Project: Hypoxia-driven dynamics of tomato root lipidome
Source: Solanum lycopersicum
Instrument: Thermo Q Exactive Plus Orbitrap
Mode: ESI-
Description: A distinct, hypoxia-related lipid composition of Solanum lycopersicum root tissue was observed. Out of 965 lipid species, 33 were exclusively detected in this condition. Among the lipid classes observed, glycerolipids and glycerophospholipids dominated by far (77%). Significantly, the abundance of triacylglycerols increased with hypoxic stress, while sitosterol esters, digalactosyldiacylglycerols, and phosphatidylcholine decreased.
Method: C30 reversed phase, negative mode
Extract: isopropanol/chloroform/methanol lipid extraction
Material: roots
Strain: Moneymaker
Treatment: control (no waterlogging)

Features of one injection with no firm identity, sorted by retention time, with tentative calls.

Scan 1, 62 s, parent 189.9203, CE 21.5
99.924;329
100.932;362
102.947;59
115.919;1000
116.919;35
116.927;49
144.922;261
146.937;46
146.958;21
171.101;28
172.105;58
Likely inorganic or metal-containing ion.

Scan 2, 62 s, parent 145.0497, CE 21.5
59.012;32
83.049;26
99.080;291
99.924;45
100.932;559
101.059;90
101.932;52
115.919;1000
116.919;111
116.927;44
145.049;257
Likely inorganic or metal-containing ion. The spectrum may be mixed.

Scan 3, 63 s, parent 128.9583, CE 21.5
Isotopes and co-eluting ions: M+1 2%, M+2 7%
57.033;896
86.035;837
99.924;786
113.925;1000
Likely inorganic or metal-containing ion. This scan alone may not settle the call.

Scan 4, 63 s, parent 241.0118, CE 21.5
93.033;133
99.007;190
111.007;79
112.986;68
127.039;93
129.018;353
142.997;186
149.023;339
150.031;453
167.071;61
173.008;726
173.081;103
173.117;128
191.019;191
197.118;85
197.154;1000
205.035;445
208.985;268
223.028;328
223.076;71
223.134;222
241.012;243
Precursor loses HCl to 205.035. Ion formula probably C7H10ClO7-. Another ion of the same compound would help confirm this. The spectrum may be mixed.

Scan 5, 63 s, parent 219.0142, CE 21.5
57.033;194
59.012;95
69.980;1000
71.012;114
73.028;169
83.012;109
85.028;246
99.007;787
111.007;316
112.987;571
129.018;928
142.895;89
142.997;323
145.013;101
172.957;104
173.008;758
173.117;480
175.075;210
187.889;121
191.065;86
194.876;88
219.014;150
Precursor loses CH2O2 to 173.008. Ion formula C7H7O8-; adduct and structure open. This scan alone may not settle the call. The spectrum may be mixed.

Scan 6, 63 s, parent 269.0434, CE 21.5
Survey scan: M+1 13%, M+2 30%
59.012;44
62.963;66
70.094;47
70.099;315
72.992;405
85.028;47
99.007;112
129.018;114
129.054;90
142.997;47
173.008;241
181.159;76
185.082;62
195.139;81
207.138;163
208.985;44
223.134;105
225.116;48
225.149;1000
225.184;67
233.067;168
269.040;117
Precursor loses HCl to 233.067. Ion formula probably C9H14ClO7-.

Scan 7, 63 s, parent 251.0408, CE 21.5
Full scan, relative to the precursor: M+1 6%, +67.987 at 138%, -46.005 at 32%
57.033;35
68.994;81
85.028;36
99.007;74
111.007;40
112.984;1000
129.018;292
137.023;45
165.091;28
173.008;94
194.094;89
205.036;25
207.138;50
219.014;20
Ion formula probably C8H11O9-. Some main peaks are unassigned, so the spectrum may be mixed.

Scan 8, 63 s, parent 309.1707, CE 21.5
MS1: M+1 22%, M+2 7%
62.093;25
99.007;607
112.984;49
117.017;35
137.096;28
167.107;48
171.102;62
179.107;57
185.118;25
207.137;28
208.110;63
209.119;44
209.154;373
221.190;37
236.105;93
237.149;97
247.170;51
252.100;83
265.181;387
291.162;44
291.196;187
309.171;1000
Precursor loses CO2 to 265.181. Peaks explained: 265.181 C16H25O3-, 247.170 C16H23O2-, 237.149 C14H21O3-, 209.154 C13H21O2-, 179.107 C11H15O2-, 171.102 C9H15O3-. Ion formula C17H25O5-; adduct and structure open.

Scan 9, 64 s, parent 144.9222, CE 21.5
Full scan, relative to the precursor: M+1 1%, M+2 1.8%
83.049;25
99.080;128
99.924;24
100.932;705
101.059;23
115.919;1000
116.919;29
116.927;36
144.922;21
Likely inorganic or metal-containing ion.

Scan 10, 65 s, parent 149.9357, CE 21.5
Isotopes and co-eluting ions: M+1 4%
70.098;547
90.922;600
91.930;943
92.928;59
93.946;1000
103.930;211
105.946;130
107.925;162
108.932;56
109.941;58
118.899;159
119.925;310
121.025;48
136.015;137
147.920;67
Likely inorganic or metal-containing ion.

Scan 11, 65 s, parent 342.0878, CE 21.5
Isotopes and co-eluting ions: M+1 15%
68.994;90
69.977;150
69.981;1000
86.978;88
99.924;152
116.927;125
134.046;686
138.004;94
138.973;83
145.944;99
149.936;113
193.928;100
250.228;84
Ion formula C12H16N5O5S-; adduct and structure open. This scan alone may not settle the call. Some main peaks are unassigned, so the spectrum may be mixed.

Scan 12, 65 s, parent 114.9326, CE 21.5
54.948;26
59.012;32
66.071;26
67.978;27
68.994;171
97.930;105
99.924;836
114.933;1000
Likely inorganic or metal-containing ion. This scan alone may not settle the call.

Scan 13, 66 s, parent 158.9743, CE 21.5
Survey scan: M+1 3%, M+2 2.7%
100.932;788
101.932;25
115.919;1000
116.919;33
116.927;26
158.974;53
Likely inorganic or metal-containing ion.

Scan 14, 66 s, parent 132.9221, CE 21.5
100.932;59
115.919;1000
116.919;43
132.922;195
Likely inorganic or metal-containing ion. This scan alone may not settle the call.

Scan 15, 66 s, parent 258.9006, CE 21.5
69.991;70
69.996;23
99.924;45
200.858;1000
Likely inorganic or metal-containing ion. This scan alone may not settle the call.

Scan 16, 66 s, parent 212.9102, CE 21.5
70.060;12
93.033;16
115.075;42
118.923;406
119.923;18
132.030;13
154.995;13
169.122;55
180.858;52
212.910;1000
Likely inorganic or metal-containing ion. This scan alone may not settle the call.

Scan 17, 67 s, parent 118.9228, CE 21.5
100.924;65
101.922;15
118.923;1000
Likely inorganic or metal-containing ion. This scan alone may not settle the call. The spectrum may be mixed.

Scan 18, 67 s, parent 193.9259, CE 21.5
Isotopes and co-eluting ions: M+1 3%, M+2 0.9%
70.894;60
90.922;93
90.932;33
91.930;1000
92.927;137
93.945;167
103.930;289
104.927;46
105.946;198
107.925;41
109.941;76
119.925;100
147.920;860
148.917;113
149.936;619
Likely inorganic or metal-containing ion.

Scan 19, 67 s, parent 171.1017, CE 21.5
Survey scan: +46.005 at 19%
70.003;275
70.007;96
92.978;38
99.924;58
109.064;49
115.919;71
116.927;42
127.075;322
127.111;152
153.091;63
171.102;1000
Precursor loses H2O to 153.091, CO2 to 127.111. No formula scored well. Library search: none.

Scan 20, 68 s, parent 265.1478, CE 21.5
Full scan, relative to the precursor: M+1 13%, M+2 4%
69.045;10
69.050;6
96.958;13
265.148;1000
Ion formula probably C12H25O4S-.

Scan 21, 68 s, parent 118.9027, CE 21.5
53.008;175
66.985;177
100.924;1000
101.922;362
Likely inorganic or metal-containing ion.

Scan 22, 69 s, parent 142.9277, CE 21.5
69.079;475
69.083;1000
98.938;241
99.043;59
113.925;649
Likely inorganic or metal-containing ion. This scan alone may not settle the call.
